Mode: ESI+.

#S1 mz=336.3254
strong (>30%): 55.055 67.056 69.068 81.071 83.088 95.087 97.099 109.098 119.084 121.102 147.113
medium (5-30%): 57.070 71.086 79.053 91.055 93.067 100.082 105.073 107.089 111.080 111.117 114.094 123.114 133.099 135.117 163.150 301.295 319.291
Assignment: Assigned ions: 95.087 C7H11+, 81.071 C6H9+. The ion is C22H42NO+. Much of the strong signal is not assigned to this ion. Retention time: 33 s.

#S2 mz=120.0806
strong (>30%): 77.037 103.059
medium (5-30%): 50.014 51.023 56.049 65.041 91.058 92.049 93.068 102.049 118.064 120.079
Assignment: The ion is C8H10N+. This scan alone may not settle the call. Much of the strong signal is not assigned to this ion. Retention time: 34 s.

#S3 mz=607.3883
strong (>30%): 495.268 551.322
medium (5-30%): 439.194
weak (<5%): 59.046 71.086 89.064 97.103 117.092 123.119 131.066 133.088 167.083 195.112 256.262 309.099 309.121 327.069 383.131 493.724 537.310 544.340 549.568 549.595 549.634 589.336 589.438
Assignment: C38H56O4P+; most likely C38H55O4P as [M+H]+. No structure assigned. This scan alone may not settle the call. Estimated probability 0.81. Retention time: 33 s.
Structure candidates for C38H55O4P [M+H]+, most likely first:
CC(C)(C)c1ccc(OP(=O)(Oc2ccc(C(C)(C)C)cc2C(C)(C)C)Oc2ccc(C(C)(C)C)cc2C(C)(C)C)cc1 (in silico) (0.12)
something else (0.88)

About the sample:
Organism: Homo sapiens
Instrument: ABI Sciex 6600 TripleTOF
Study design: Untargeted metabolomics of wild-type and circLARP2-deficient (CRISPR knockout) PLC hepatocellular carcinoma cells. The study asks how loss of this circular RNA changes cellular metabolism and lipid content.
Material: Cultured cells
Strain: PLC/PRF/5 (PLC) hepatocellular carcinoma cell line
Genotype: circLARP2 knockout
This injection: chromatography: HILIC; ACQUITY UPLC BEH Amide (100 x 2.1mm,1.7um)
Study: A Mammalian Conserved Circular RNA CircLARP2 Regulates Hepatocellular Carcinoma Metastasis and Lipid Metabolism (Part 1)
